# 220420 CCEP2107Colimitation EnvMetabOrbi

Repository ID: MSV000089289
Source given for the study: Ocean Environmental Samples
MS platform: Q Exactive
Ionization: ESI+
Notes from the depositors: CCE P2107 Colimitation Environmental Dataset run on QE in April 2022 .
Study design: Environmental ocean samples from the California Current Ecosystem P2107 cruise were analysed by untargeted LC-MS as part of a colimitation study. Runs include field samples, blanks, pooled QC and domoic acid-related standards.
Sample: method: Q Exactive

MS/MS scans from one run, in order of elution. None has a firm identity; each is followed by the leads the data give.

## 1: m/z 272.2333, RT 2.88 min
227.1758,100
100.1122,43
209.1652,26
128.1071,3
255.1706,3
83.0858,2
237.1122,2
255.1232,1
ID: Precursor loses C2H7N to 227.1758. Ranked ion formulas (unconfirmed): C14H30N3O2+ (86% of fragment height). If right, neutral C14H29N3O2, [M+H]+. Assuming C14H30N3O2+: assigned ions: 227.1758 C12H23N2O2+, 209.1652 C12H21N2O+, 100.1122 C6H14N+.

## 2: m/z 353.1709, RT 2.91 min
353.1721,100 (precursor)
219.1133,19 (C12H15N2O2+ loss of C5H10O4)
335.1241,5
335.1613,5 (C17H23N2O5+ loss of H2O)
336.1516,4
321.1459,3 (C16H21N2O5+ loss of CH4O)
318.1349,2 (C17H20NO5+ loss of H2O + NH3)
277.1551,2 (C15H21N2O3+ loss of C2H4O3)
336.1104,2
317.1108,1
317.1463,1
308.1551,1
291.1350,1 (C15H19N2O4+ loss of C2H6O2)
318.0991,1
307.1288,1 (C15H19N2O5+ loss of C2H6O)
290.1375,1
124.0759,1 (C7H10NO+)
99.0444,1 (C5H7O2+)
289.1175,1
164.0711,1 (C9H10NO2+ loss of C8H15NO4)
290.1043,1
201.1035,1 (C12H13N2O+ loss of C5H12O5)
293.1140,1 (C14H17N2O5+ loss of C3H8O)
110.0603,1 (C6H8NO+)
321.1086,1
275.1377,1
111.0442,1 (C6H7O2+)
159.0923,1 (C10H11N2+ loss of C7H14O6)
ID: Likely formula C17H24N2O6 ([M+H]+, ion C17H25N2O6+). This scan alone may not settle the call. Confidence 0.76.

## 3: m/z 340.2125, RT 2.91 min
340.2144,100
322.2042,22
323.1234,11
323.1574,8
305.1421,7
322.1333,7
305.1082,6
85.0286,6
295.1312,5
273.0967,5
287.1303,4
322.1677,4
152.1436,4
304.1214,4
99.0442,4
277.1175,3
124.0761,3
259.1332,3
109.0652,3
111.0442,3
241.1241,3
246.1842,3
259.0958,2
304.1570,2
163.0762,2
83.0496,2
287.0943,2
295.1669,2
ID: By mass alone: 152.1436 C10H18N+, 124.0761 C7H10NO+, 111.0442 C6H7O2+, 109.0652 C7H9O+, 99.0442 C5H7O2+, 85.0286 C4H5O2+, 83.0496 C5H7O+.

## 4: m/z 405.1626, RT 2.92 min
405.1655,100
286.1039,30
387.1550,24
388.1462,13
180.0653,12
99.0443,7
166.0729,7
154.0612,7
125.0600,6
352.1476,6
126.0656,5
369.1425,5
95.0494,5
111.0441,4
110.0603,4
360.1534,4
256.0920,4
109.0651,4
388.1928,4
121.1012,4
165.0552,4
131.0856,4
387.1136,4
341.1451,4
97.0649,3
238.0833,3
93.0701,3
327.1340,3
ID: Precursor loses 2 H2O to 369.1425. By mass alone: 166.0729 C6H8N5O+, 154.0612 C6H8N3O2+, 131.0856 C10H11+, 125.0600 C7H9O2+, 121.1012 C9H13+, 111.0441 C6H7O2+, 110.0603 C6H8NO+, 109.0651 C7H9O+, 99.0443 C5H7O2+, 97.0649 C6H9O+, 95.0494 C6H7O+, 93.0701 C7H9+.

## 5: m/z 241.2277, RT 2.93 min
88.0759,100 (C4H10NO+ loss of C10H19N)
170.1542,59 (C10H20NO+ loss of C4H9N)
241.2269,41 (precursor)
102.0916,41 (C5H12NO+ loss of C9H17N)
209.0927,36
196.0968,31
156.1385,28 (C9H18NO+ loss of C5H11N)
124.0760,23 (C7H10NO+ loss of C7H19N)
224.0919,23
205.1224,19
135.0806,17
177.0905,17
224.1278,16
163.1121,16
163.0757,16
107.0857,15 (C8H11+ loss of C6H18N2O)
181.0845,15
192.0660,14
100.1122,13 (C6H14N+ loss of C8H15NO)
196.1332,13
173.1653,13 (C9H21N2O+ loss of C5H8)
223.1446,12
138.0915,12
121.0654,12 (C8H9O+ loss of C6H20N2)
223.0905,11
84.0811,11 (C5H10N+ loss of C9H19NO)
223.1093,11
147.0805,11
ID: Ion formula C14H29N2O+; adduct and structure open. This scan alone may not settle the call. Confidence 0.91.

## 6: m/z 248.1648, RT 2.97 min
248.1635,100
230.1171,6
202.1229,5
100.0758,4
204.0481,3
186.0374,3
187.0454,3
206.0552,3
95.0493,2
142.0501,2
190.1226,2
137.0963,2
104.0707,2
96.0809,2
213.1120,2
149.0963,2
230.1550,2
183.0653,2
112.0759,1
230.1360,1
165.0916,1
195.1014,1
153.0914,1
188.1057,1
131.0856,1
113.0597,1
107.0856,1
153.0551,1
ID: Likely formula C15H21NO2 ([M+H]+, ion C15H22NO2+).

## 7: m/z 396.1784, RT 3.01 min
104.1071,100 (C5H14NO+)
184.0736,81 (C5H15NO4P+)
396.1778,32 (precursor)
86.0966,17 (C5H12N+)
379.1426,10
378.1645,9
361.1294,8
125.0000,7 (C2H6O4P+)
343.1167,4
333.1393,4
315.1240,3
351.1569,2
93.0700,2
213.1106,2
111.0808,2
360.1463,2
297.1123,2
139.0757,2
95.0493,2
124.0760,1
361.1620,1
315.1602,1
275.1382,1
325.1078,1
343.1550,1
121.0650,1
201.0915,1
332.1527,1
ID: A weak lead: LPC 8:2;O, C16H30NO8P, [M+H]+. Confidence 0.75.

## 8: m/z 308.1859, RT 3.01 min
308.1860,100 (precursor)
291.1341,13
290.1418,6
274.1073,5
290.1761,5 (C17H24NO3+ loss of H2O)
263.1382,5
272.1647,4 (C17H22NO2+ loss of 2 H2O)
94.0653,4 (C6H8N+)
264.1963,3 (C16H26NO2+ loss of CO2)
290.1040,3
154.0865,2 (C8H12NO2+ loss of C9H14O2)
178.1596,2 (C12H20N+ loss of C5H6O4)
133.1011,2 (C10H13+ loss of C7H13NO4)
121.0650,2 (C8H9O+ loss of C9H17NO3)
110.0601,2 (C6H8NO+ loss of C11H18O3)
272.1288,2
246.1127,2 (C14H16NO3+ loss of C3H10O)
124.0758,2 (C7H10NO+ loss of C10H16O3)
262.1808,2 (C16H24NO2+ loss of CH2O2)
95.0492,1 (C6H7O+)
177.0774,1
273.1237,1
161.0962,1 (C11H13O+ loss of C6H13NO3)
101.0596,1 (C5H9O2+)
107.0858,1 (C8H11+)
202.1220,1 (C13H16NO+ loss of C4H10O3)
274.0621,1
111.0441,1 (C6H7O2+ loss of C11H19NO2)
ID: Ion formula C17H26NO4+; adduct and structure open. Another ion of the same compound would help confirm this. Confidence 0.98.

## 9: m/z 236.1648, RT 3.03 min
236.1649,100 (precursor)
218.1176,4
218.1539,4 (C14H20NO+ loss of H2O)
163.1358,3 (C11H17N+•)
176.0709,3
218.0806,3
204.1222,2
190.1225,2 (C12H16NO+ loss of C2H6O)
176.1068,1 (C11H14NO+ loss of C3H8O)
148.0621,1
190.0865,1
148.1124,1 (C10H14N+ loss of C4H8O2)
162.1274,1 (C11H16N+ loss of C3H6O2)
190.1589,1 (C13H20N+ loss of CH2O2)
208.1329,1 (C12H18NO2+ loss of C2H4)
119.0856,1 (C9H11+ loss of C5H11NO2)
204.1023,1
191.0816,1
162.0916,1 (C10H12NO+ loss of C4H10O)
96.0809,1 (C6H10N+ loss of C8H12O2)
177.1516,1 (C12H19N+•)
176.1433,1 (C12H18N+ loss of C2H4O2)
178.1592,1 (C12H20N+ loss of C2H2O2)
146.0603,1
204.0662,1
194.0673,1
148.0759,1 (C9H10NO+ loss of C5H12O)
ID: Ion formula C14H22NO2+; adduct and structure open. Confidence 0.98.

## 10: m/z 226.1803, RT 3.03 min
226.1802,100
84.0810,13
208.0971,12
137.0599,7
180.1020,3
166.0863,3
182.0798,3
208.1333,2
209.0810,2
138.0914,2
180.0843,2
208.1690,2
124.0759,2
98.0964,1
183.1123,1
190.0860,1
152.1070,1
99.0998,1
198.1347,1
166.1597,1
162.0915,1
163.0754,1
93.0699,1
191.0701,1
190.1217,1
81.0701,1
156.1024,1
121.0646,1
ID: Best ion formula, uncertain: C13H24NO2+.

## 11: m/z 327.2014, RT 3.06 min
89.0599,100 (C4H9O2+)
133.0861,58 (C6H13O3+ loss of C8H18O5)
327.2041,28 (precursor)
310.1280,19
309.1458,11
177.1126,11 (C8H17O4+ loss of C6H14O4)
292.1198,10
264.1223,6
124.0759,4
291.1316,4
282.1325,4
203.1071,3
245.1162,3
87.0440,3
281.1540,3
274.1126,3
180.1023,3
246.1138,3
175.1122,3
109.0650,3
163.0765,2
283.1776,2
161.0966,2
295.1317,2
138.0917,2
250.1101,2
263.1341,2
95.0493,2
ID: Tentatively heptaethylene glycol, OCCOCCOCCOCCOCCOCCOCCO or a related isomer (C14H30O8, [M+H]+). Confidence 0.67.
Possible structures for C14H30O8 [M+H]+ (probability): heptaethylene glycol, OCCOCCOCCOCCOCCOCCOCCO, p=0.13 | none of these, p=0.87

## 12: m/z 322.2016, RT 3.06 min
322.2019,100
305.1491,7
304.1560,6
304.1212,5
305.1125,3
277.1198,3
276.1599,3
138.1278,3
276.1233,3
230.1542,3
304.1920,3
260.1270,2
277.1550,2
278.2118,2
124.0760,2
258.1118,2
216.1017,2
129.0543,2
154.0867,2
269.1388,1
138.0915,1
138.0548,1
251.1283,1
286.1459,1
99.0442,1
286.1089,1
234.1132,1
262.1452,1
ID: Best ion formula, uncertain: C18H28NO4+.

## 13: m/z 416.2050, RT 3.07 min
184.0737,100 (C5H15NO4P+)
104.1072,90 (C5H14NO+)
384.1788,44 (C15H31NO8P+ loss of CH4O)
86.0966,17 (C5H12N+)
366.1683,11 (C15H29NO7P+ loss of CH6O2)
239.1492,8 (C10H23O6+ loss of C6H12NO3P)
416.2107,7
352.1528,6 (C14H27NO7P+ loss of C2H8O2)
125.0000,6 (C2H6O4P+)
363.1447,5
381.1595,5
345.1337,4
133.0860,4
89.0599,4
381.1098,3
317.1389,3
363.1066,3
95.0492,2
299.1277,2
169.0866,2
95.0857,2
99.0441,2
399.1743,2
123.0805,2
398.1709,2
317.1026,2
335.1463,2
97.0651,2
ID: A weak lead: LPC 8:0;O2, C16H34NO9P, [M+H]+. Confidence 0.87.

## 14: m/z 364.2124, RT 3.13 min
364.2141,100 (precursor)
332.1865,30 (C19H26NO4+ loss of CH4O)
124.1123,4 (C8H14N+)
346.1309,3
347.1620,3
346.1767,3
314.1769,2
347.1241,2
319.1304,1
318.1332,1
319.1671,1
105.0703,1
107.0859,1
109.0652,1
95.0495,1
346.2055,1
329.1539,1
311.1501,1
124.0762,1
293.1397,1
304.1577,1
97.0652,1
328.1593,1
311.1138,1
318.1730,1
123.0806,1
135.0809,1
328.1208,1
ID: Likely formula C20H29NO5 ([M+H]+, ion C20H30NO5+). Confidence 0.81.

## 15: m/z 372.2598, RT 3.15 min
89.0599,100 (C4H9O2+)
133.0862,79 (C6H13O3+)
327.2019,70 (C14H31O8+ loss of C2H7N)
337.1288,52
319.1180,38
103.0391,34 (C4H7O3+)
355.1372,34
273.1125,23
291.1231,22
177.1127,19 (C8H17O4+ loss of C8H21NO4)
301.1072,17
319.1548,16
337.1654,14
301.1436,14
245.1174,14
195.1232,14 (C8H19O5+ loss of C8H19NO3)
211.1516,12
231.1021,11
309.1289,11
227.1075,10
87.0444,9 (C4H7O2+)
203.1066,9 (C13H15O2+ loss of C3H23NO6)
229.1224,8
259.0966,8
255.1013,8
273.1482,8
277.1077,8
189.0907,8 (C12H13O2+ loss of C4H25NO6)
ID: Likely formula C16H34O8 ([M+NH4]+, ion C16H38NO8+). This scan alone may not settle the call. Confidence 0.88.

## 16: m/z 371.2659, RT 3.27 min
210.1492,100 (C12H20NO2+ loss of C6H15N3O2)
354.2392,33 (C18H32N3O4+ loss of NH3)
337.2127,29
182.1542,23 (C11H20NO+ loss of C7H15N3O3)
371.2663,21 (precursor)
227.1758,21 (C12H23N2O2+ loss of C6H12N2O2)
244.2023,17 (C12H26N3O2+ loss of C6H9NO2)
128.0708,17 (C6H10NO2+)
100.1122,13 (C6H14N+)
209.1652,10 (C12H21N2O+ loss of C6H14N2O3)
89.0599,9
111.0442,8 (C6H7O2+)
336.2283,8 (C18H30N3O3+ loss of H2O + NH3)
100.0758,6 (C5H10NO+)
228.1600,6 (C12H22NO3+ loss of C6H13N3O)
133.0861,5
140.0707,5 (C7H10NO2+)
353.2545,3
336.1493,2
192.1383,2
147.1171,2
112.0758,2
354.1592,2
336.1121,2
354.1174,2
126.0914,2
83.0856,2
226.1922,2
ID: [M+H]+ of C18H34N4O4, probably N'-[6-[(6-amino-6-oxohexanoyl)amino]hexyl]hexanediamide, NC(=O)CCCCC(=O)NCCCCCCNC(=O)CCCCC(N)=O. Confidence 0.76.
Possible structures for C18H34N4O4 [M+H]+ (probability): N'-[6-[(6-amino-6-oxohexanoyl)amino]hexyl]hexanediamide, NC(=O)CCCCC(=O)NCCCCCCNC(=O)CCCCC(N)=O, p=0.76 | none of these, p=0.24

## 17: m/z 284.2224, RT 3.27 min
284.2221,100 (precursor)
117.0548,84 (C5H9O3+ loss of C11H21N)
133.0861,19
267.1446,16
89.0599,14
266.1501,7
267.1818,5
115.0755,5 (C6H11O2+ loss of C10H19NO)
87.0442,5 (C4H7O2+ loss of C12H23NO)
161.0815,5
191.1281,4
266.2087,4
75.0444,3 (C3H7O2+)
249.1108,3
113.0598,2
131.0705,2
170.0929,2
173.1174,2
207.1235,2
266.1040,2
99.0806,2
97.0650,2
239.1402,2
248.1387,2
121.0860,2
98.0966,2
103.0391,2
103.0755,1
ID: Best ion formula, uncertain: C16H30NO3+. Confidence 0.56.

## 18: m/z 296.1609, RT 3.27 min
296.1609,100 (precursor)
162.1029,21 (C9H12N3+ loss of C5H10O4)
279.1313,4
278.1429,3
278.1033,2
278.1764,2
251.1396,2 (C13H19N2O3+ loss of CH3NO)
236.1290,1 (C13H18NO3+ loss of CH4N2O)
84.0810,1 (C5H10N+)
234.1111,1
111.0442,1 (C6H7O2+ loss of C8H15N3O2)
124.0758,1 (C7H10NO+ loss of C7H12N2O3)
236.1647,1
161.0953,1
260.1265,1
83.0495,1 (C5H7O+)
261.1114,1
232.1337,1
147.0800,1 (C10H11O+ loss of C4H11N3O3)
215.1083,1
232.0974,1 (C13H14NO3+ loss of CH8N2O)
278.2121,1
127.0391,1 (C6H7O3+ loss of C8H15N3O)
233.1154,1
218.1160,1
260.0919,1
152.0707,1
250.1051,1
ID: Best ion formula, uncertain: C14H22N3O4+. Another ion of the same compound would help confirm this. Confidence 0.74.

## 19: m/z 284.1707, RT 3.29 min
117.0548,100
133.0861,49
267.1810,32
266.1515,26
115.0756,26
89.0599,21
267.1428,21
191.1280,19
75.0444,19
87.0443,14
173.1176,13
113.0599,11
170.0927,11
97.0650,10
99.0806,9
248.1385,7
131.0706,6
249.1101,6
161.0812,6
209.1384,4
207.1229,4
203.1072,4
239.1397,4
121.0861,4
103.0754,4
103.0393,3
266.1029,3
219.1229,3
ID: By mass alone: 170.0927 C7H12N3O2+, 133.0861 C6H13O3+, 89.0599 C4H9O2+, 75.0444 C3H7O2+.
